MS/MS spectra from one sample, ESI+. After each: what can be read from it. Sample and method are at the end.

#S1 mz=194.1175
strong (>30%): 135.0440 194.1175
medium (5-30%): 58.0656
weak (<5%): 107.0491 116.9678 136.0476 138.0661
[M]+ of C11H16NO2; best candidate, uncertain: (4-carboxyphenyl)methyl-trimethylazanium, C[N+](C)(C)Cc1ccc(C(=O)O)cc1. It comes off at 7.7 min.
Peaks: m/z 58.0656 C3H8N+ | m/z 107.0491 C7H7O+ (loss of C4H9NO) | m/z 135.0440 C8H7O2+ (loss of C3H9N) | m/z 194.1175 precursor
Ranked candidates for C11H16NO2 [M]+: (4-carboxyphenyl)methyl-trimethylazanium, C[N+](C)(C)Cc1ccc(C(=O)O)cc1, p=58% | (3-carboxyphenyl)methyl-trimethylazanium, C[N+](C)(C)Cc1cccc(C(=O)O)c1, p=6% | something else, p=36%

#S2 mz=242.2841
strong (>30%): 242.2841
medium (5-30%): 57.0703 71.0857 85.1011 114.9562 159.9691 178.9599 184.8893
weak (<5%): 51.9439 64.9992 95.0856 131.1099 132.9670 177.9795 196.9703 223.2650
Ion formula C16H36N+; adduct and structure open. It comes off at 7.7 min.

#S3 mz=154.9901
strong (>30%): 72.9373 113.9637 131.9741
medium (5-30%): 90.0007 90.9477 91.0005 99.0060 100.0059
Reads as iron adduct ion (FeC4H7N2O+). It comes off at 7.8 min.

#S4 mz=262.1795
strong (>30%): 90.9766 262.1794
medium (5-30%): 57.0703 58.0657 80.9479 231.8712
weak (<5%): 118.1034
Unknown. It comes off at 7.8 min.

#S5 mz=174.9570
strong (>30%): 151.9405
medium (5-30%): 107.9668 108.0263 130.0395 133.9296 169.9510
Reads as inorganic or metal-containing ion. It comes off at 7.8 min.

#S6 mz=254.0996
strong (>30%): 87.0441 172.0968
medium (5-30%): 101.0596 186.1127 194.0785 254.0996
[M+Na]+ of C10H17NO5; best candidate, uncertain: 2-[acetyl(2-acetyloxyethyl)amino]ethyl acetate, CC(=O)OCCN(CCOC(C)=O)C(C)=O. Likely class: Carboxylic acids and derivatives. It comes off at 7.8 min.
Peaks: m/z 87.0441 C4H7O2+ | m/z 101.0596 C5H9O2+ | m/z 172.0968 C8H14NO3+ (loss of C2H3NaO2) | m/z 186.1127 C9H16NO3+ (loss of CHNaO2) | m/z 194.0785 C8H13NNaO3+ (loss of C2H4O2) | m/z 254.0996 precursor
Ranked candidates for C10H17NO5 [M+Na]+: 2-[acetyl(2-acetyloxyethyl)amino]ethyl acetate, CC(=O)OCCN(CCOC(C)=O)C(C)=O, p=65% | something else, p=35%

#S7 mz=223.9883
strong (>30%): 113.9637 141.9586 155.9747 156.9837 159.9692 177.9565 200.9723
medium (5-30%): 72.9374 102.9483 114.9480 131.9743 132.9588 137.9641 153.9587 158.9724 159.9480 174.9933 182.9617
Reads as inorganic or metal-containing ion. It comes off at 7.8 min.

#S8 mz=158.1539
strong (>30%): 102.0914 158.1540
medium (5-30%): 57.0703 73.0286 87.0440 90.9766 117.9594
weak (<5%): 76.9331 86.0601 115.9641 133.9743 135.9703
Best ion formula, uncertain: C9H20NO+. It comes off at 7.8 min.

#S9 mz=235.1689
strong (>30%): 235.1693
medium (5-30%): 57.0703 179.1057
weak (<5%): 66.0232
Tentatively 3,5-Ditert-butyl-4-hydroxybenzaldehyde, CC(C)(C)c1cc(C=O)cc(C(C)(C)C)c1O or a related isomer (C15H22O2, [M+H]+). It comes off at 7.8 min.
Peaks: m/z 57.0703 C4H9+ | m/z 179.1057 C11H15O2+ (loss of C4H8) | m/z 235.1693 precursor
Ranked candidates for C15H22O2 [M+H]+: 3,5-Ditert-butyl-4-hydroxybenzaldehyde, CC(C)(C)c1cc(C=O)cc(C(C)(C)C)c1O, p=49% | 3,5-Di-tert-butylsalicylaldehyde, CC(C)(C)c1cc(C=O)c(O)c(C(C)(C)C)c1, p=17% | something else, p=34%

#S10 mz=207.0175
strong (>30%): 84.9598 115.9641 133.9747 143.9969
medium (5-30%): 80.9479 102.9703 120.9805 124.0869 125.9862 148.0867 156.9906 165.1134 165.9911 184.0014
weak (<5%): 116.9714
Reads as inorganic or metal-containing ion. It comes off at 7.9 min.

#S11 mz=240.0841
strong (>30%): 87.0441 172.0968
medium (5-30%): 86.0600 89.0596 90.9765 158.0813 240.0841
Best ion formula, uncertain: C9H15NNaO5+. This ion alone may not settle the call. It comes off at 7.9 min.
Peaks: m/z 86.0600 C4H8NO+ | m/z 87.0441 C4H7O2+ | m/z 89.0596 C4H9O2+ | m/z 158.0813 C7H12NO3+ (loss of C2H3NaO2) | m/z 172.0968 C8H14NO3+ (loss of CHNaO2) | m/z 240.0841 precursor

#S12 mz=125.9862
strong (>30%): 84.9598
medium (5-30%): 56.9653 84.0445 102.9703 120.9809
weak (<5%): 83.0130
Reads as calcium adduct ion (CaC3H4NO2+). It comes off at 7.9 min.

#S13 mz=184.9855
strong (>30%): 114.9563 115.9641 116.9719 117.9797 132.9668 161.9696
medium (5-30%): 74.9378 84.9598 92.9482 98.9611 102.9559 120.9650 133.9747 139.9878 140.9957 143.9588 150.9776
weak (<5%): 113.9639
Reads as inorganic or metal-containing ion. It comes off at 7.9 min.

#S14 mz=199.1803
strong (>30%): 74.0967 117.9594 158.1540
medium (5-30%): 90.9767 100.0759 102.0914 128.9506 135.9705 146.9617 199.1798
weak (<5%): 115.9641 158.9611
Best ion formula, uncertain: C11H23N2O+. It comes off at 7.9 min.
Peaks: m/z 74.0967 C4H12N+ | m/z 100.0759 C5H10NO+ (loss of C6H13N) | m/z 102.0914 C5H12NO+ (loss of C6H11N) | m/z 158.1540 C9H20NO+ (loss of C2H3N) | m/z 199.1798 precursor

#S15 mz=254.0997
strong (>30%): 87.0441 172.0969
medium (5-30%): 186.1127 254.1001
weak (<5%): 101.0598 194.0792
[M+Na]+ of C10H17NO5; best candidate, uncertain: 2-[acetyl(2-acetyloxyethyl)amino]ethyl acetate, CC(=O)OCCN(CCOC(C)=O)C(C)=O. Likely class: Carboxylic acids and derivatives. It comes off at 8.0 min.
Peaks: m/z 87.0441 C4H7O2+ | m/z 101.0598 C5H9O2+ | m/z 172.0969 C8H14NO3+ (loss of C2H3NaO2) | m/z 186.1127 C9H16NO3+ (loss of CHNaO2) | m/z 194.0792 C8H13NNaO3+ (loss of C2H4O2) | m/z 254.1001 precursor
Ranked candidates for C10H17NO5 [M+Na]+: 2-[acetyl(2-acetyloxyethyl)amino]ethyl acetate, CC(=O)OCCN(CCOC(C)=O)C(C)=O, p=65% | something else, p=35%

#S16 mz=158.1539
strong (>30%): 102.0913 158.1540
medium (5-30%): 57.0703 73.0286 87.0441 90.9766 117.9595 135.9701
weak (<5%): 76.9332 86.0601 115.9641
Best ion formula, uncertain: C9H20NO+. It comes off at 8.0 min.

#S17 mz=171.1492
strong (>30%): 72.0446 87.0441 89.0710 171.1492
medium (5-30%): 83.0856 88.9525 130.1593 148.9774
C9H19N2O+; most likely C9H18N2O as [M+H]+. No structure assigned. It comes off at 8.0 min.

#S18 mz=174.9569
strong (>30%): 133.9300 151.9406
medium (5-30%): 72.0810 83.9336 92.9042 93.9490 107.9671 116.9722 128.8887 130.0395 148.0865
Reads as inorganic or metal-containing ion. It comes off at 8.0 min.

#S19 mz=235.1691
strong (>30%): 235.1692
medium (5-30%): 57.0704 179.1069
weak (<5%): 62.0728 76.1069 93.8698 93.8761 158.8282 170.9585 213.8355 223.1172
C15H23O2+; most likely C15H22O2 as [M+H]+. No structure assigned. A better scan would help confirm this. It comes off at 8.0 min.
Peaks: m/z 57.0704 C4H9+ | m/z 179.1069 C11H15O2+ (loss of C4H8) | m/z 235.1692 precursor
Ranked candidates for C15H22O2 [M+H]+: 3,5-Ditert-butyl-4-hydroxybenzaldehyde, CC(C)(C)c1cc(C=O)cc(C(C)(C)C)c1O, p=38% | 3,5-Di-tert-butylsalicylaldehyde, CC(C)(C)c1cc(C=O)c(O)c(C(C)(C)C)c1, p=11% | something else, p=51%

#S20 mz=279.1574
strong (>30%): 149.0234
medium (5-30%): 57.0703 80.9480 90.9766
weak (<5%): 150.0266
Candidate ion formulas, none certain: C16H23O4+ (score 0.10, explains 42%). It comes off at 8.0 min.

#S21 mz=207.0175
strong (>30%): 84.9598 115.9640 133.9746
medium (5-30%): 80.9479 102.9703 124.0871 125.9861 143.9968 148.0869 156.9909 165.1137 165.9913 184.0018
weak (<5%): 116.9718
Reads as inorganic or metal-containing ion. It comes off at 8.0 min.

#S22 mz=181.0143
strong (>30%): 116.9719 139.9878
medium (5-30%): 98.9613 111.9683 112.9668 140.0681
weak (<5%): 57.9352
Reads as inorganic or metal-containing ion. It comes off at 8.0 min.

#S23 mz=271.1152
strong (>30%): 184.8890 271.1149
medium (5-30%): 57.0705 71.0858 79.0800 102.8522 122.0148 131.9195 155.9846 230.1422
Unknown. It comes off at 8.1 min.

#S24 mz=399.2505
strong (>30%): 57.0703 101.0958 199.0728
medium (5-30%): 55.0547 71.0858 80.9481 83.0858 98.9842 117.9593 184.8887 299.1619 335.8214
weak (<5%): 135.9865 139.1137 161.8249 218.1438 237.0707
[M+H]+ of C18H39O7P, probably Tri(butoxyethyl)phosphate, CCCCOCCOP(=O)(OCCOCCCC)OCCOCCCC. Likely class: Organic phosphoric acids and derivatives. It comes off at 8.1 min.
Peaks: m/z 55.0547 C4H7+ | m/z 57.0703 C4H9+ (*CCCC) | m/z 71.0858 C5H11+ | m/z 83.0858 C6H11+ | m/z 98.9842 H4O4P+ | m/z 101.0958 C6H13O+ (*CCOCCCC) | m/z 199.0728 C6H16O5P+ | m/z 299.1619 C12H28O6P+ (*OP(=O)(OCCOCCCC)OCCOCCCC)
Ranked candidates for C18H39O7P [M+H]+: Tri(butoxyethyl)phosphate, CCCCOCCOP(=O)(OCCOCCCC)OCCOCCCC, p=77% | something else, p=23%

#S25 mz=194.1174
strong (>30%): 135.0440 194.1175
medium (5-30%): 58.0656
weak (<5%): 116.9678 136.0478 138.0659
[M]+ of C11H16NO2; best candidate, uncertain: (4-carboxyphenyl)methyl-trimethylazanium, C[N+](C)(C)Cc1ccc(C(=O)O)cc1. It comes off at 8.1 min.
Peaks: m/z 58.0656 C3H8N+ | m/z 135.0440 C8H7O2+ (loss of C3H9N) | m/z 194.1175 precursor
Ranked candidates for C11H16NO2 [M]+: (4-carboxyphenyl)methyl-trimethylazanium, C[N+](C)(C)Cc1ccc(C(=O)O)cc1, p=57% | (3-carboxyphenyl)methyl-trimethylazanium, C[N+](C)(C)Cc1cccc(C(=O)O)c1, p=6% | something else, p=37%

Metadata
MS platform: Q Exactive
Run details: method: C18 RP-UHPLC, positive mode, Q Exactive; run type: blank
Study: FOOD Project - Baby Formula
